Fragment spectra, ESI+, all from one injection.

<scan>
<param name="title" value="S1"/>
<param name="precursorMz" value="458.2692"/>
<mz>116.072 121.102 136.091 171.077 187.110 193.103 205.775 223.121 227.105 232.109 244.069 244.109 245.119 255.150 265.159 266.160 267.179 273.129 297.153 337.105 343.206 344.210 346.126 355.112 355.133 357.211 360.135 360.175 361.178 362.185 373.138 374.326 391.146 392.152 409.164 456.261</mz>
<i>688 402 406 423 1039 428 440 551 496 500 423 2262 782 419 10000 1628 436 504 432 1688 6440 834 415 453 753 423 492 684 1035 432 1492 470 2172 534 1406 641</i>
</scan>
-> Candidate ion formulas, none certain: C30H36NO3+ 0.31. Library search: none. Elutes at 5.5 min.

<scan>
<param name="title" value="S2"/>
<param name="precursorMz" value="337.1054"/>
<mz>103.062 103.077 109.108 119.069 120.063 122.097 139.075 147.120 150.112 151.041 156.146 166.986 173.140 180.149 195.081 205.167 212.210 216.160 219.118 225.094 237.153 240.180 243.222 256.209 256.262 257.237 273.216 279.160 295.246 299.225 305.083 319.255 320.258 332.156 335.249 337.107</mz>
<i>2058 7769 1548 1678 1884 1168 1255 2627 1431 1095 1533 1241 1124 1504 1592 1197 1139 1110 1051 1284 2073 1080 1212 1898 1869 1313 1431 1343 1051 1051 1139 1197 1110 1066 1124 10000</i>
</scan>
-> Tentative composition C18H18NaO5+. This scan alone may not settle the call. Much of the strong signal is not assigned to this ion. Elutes at 5.6 min.

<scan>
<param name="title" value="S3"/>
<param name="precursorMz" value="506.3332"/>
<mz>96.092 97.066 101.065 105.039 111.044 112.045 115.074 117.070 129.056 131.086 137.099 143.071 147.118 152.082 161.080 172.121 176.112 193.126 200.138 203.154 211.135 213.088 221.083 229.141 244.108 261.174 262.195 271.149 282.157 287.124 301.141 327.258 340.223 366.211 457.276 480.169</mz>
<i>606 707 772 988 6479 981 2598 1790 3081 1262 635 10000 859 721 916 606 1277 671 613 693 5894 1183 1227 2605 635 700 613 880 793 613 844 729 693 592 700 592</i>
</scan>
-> Tentative composition C25H48NO9+. Estimated probability 0.54. Elutes at 5.8 min.
Ranked candidates for C25H44O9 [M+NH4]+: 15% CC(CC(C)(C)OC(C)(C)CC(C)OC(C)(C)C(=O)CCC(=O)O)OC(C)C(=O)CCC(=O)O; 85% other
Annotated peaks: 457.276: C24H41O8+ (CH7NO lost); 366.211: C16H32NO8+ (C9H16O lost); 271.149: C21H19+; 161.080: C7H13O4+; 147.118: C11H15+; 143.071: C7H11O3+; 131.086: C10H11+; 117.070: C9H9+; 115.074: C6H11O2+; 111.044: C6H7O2+; 97.066: C6H9O+

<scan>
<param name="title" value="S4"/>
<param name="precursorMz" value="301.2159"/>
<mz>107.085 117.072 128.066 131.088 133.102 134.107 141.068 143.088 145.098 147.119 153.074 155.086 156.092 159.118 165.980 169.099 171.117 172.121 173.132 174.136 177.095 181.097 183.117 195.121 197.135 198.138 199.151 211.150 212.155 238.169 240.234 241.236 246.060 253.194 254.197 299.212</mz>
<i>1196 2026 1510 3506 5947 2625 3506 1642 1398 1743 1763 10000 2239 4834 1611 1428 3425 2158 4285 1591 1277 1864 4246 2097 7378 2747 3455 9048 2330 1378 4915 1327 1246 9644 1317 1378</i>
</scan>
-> Ion formula C20H29O2+; adduct and structure open. Elutes at 5.7 min.

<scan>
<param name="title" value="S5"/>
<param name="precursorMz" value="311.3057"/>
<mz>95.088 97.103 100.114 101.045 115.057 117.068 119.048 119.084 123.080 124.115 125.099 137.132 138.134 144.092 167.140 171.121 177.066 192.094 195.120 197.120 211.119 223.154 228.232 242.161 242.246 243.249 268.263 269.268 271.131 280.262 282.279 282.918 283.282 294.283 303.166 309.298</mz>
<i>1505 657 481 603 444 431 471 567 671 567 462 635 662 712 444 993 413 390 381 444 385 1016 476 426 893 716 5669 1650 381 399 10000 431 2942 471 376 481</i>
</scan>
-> C19H39N2O+; most likely C19H38N2O as [M+H]+. No structure assigned. Estimated probability 0.79. Elutes at 5.7 min.
Annotated peaks: 282.279: C18H36NO+ (CH3N lost); 268.263: C17H34NO+ (C2H5N lost); 242.246: C15H32NO+ (C4H7N lost); 228.232: C14H30NO+ (C5H9N lost); 137.132: C10H17+ (C9H22N2O lost); 123.080: C8H11O+ (C11H28N2 lost); 119.084: C9H11+ (C10H28N2O lost); 117.068: C9H9+ (C10H30N2O lost)

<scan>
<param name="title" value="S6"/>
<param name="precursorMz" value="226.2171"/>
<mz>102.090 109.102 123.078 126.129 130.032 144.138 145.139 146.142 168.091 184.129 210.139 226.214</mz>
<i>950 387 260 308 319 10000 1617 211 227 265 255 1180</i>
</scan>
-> Candidate ion formulas, none certain: C14H28NO+ 0.18. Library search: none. Elutes at 5.8 min.

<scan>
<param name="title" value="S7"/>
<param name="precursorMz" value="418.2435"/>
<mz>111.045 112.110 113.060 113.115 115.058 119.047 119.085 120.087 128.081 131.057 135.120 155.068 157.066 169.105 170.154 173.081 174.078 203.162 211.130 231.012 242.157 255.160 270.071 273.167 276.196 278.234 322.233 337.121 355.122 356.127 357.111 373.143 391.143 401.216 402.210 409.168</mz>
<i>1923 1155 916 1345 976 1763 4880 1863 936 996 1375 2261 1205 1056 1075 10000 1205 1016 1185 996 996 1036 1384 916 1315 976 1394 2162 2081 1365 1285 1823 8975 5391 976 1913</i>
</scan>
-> Precursor loses NH3 to 401.216. By mass alone: 111.045 C6H7O2+. No confident formula. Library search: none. Elutes at 5.5 min.

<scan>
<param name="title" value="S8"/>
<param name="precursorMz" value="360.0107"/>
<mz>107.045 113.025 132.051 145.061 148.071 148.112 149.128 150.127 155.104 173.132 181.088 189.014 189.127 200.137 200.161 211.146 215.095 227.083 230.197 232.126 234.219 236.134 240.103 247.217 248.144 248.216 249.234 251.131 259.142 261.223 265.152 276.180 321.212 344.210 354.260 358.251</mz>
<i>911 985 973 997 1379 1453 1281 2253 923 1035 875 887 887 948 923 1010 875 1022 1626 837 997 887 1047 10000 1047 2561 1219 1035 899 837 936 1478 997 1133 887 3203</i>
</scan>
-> By mass alone: 149.128 C6H17N2O2+, 148.112 C10H14N+. No confident formula. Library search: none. Elutes at 5.2 min.

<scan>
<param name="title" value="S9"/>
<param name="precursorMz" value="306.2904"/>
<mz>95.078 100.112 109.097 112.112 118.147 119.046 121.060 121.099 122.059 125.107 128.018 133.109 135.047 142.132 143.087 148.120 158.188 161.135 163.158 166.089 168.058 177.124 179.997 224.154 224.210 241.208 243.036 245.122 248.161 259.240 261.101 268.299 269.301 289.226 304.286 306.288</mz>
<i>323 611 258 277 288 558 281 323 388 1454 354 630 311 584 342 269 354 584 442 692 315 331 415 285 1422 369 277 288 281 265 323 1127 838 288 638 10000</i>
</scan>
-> [M+H]+ of C19H35N3, probably 1,2,3-tricyclohexylguanidine, C1CCC(N=C(NC2CCCCC2)NC2CCCCC2)CC1. Elutes at 5.6 min.

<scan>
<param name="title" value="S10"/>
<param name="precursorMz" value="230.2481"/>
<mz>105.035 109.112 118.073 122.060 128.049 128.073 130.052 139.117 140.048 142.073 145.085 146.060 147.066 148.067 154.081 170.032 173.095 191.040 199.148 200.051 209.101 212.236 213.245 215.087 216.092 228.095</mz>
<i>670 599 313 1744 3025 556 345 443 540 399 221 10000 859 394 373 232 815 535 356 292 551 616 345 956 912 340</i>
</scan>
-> Tentative composition C14H32NO+. Much of the strong signal is not assigned to this ion. Elutes at 5.3 min.

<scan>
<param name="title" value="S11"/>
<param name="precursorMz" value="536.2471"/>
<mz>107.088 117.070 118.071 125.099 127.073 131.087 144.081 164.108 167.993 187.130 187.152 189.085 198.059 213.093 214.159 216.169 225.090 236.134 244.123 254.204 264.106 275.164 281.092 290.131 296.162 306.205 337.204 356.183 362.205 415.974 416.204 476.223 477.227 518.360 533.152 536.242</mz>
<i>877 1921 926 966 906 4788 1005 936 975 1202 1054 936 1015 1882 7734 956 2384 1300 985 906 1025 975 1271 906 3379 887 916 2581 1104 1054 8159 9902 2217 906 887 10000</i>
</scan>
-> Precursor loses C2H4O2 to 476.223, C6H12O6 to 356.183. By mass alone: 144.081 C10H10N+, 117.070 C9H9+. No confident formula. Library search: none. Elutes at 5.3 min.

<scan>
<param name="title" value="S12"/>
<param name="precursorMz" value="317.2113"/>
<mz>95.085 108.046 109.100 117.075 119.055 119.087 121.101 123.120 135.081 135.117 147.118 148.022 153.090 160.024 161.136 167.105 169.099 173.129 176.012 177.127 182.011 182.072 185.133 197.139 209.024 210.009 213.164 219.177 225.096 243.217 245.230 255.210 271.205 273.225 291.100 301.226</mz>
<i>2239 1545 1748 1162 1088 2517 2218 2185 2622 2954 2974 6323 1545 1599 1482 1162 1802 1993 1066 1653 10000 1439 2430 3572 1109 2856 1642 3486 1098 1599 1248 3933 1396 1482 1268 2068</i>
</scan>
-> C20H29O3+; most likely C20H28O3 as [M+H]+. No structure assigned. Much of the strong signal is not assigned to this ion. Elutes at 5.2 min.

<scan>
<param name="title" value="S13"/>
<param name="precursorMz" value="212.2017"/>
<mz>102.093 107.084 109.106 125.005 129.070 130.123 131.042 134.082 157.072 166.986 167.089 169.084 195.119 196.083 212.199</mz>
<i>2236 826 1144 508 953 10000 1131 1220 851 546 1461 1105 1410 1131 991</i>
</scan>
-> Candidate ion formulas, none certain: C13H26NO+ 0.08. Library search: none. Elutes at 5.4 min.

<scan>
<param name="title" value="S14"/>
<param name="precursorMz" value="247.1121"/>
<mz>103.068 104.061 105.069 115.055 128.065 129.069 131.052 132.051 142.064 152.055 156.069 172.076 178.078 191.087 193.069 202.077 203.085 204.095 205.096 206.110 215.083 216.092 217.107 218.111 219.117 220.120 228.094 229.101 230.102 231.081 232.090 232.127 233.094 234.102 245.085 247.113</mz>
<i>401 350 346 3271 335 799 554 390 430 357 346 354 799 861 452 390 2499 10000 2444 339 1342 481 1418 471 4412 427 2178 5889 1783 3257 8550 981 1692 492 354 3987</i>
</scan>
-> C18H15O+; most likely C18H14O as [M+H]+. No structure assigned. Estimated probability 0.74. Elutes at 5.8 min.
Annotated peaks: 247.113: C18H15O+ (precursor); 231.081: C17H11O+ (CH4 lost); 229.101: C18H13+ (H2O lost); 219.117: C17H15+ (CO lost); 203.085: C16H11+ (C2H4O lost); 129.069: C10H9+ (C8H6O lost); 115.055: C9H7+ (C9H8O lost)

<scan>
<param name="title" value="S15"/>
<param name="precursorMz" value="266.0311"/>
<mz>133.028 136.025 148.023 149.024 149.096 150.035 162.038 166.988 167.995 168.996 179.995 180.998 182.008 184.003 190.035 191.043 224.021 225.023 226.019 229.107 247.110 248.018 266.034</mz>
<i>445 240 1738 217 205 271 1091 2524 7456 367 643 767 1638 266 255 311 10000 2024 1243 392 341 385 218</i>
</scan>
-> [M+H]+ of C12H11NO2S2, probably 3-(1,3-Benzothiazol-2-ylthio)pentane-2,4-dione, CC(=O)C(Sc1nc2ccccc2s1)C(C)=O. Estimated probability 0.73. Elutes at 5.7 min.
Ranked candidates for C12H11NO2S2 [M+H]+: 73% 3-(1,3-Benzothiazol-2-ylthio)pentane-2,4-dione, CC(=O)C(Sc1nc2ccccc2s1)C(C)=O; 27% other
Annotated peaks: 224.021: C10H10NOS2+ (C2H2O lost); 182.008: C8H8NS2+ (C4H4O2 lost); 179.995: C8H6NS2+ (C4H6O2 lost); 167.995: C7H6NS2+ from *Sc1nc2ccccc2s1; 162.038: C9H8NS+ (C3H4O2S lost); 133.028: C8H5O2+ (C4H7NS2 lost)

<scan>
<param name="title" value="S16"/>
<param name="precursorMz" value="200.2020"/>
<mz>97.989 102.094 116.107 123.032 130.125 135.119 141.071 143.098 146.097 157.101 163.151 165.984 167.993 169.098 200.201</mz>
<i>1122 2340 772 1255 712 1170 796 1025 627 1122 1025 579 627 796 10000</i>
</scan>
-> Tentative composition C12H26NO+. This scan alone may not settle the call. Elutes at 5.8 min.

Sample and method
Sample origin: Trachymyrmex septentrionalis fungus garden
MS platform: maXis
Preparation in this study: Fungus gardens extracted with dichloromethane:methanol 2:1; UltiMate 3000 UPLC, Kinetex C18 1.7 um 50x2.1 mm column, maXis Q-TOF, ESI positive.
Extract: dichloromethane-methanol 2:1
Material: fungus garden
Latitude and longitude as deposited: 35.88 N, 78.76 W
Method: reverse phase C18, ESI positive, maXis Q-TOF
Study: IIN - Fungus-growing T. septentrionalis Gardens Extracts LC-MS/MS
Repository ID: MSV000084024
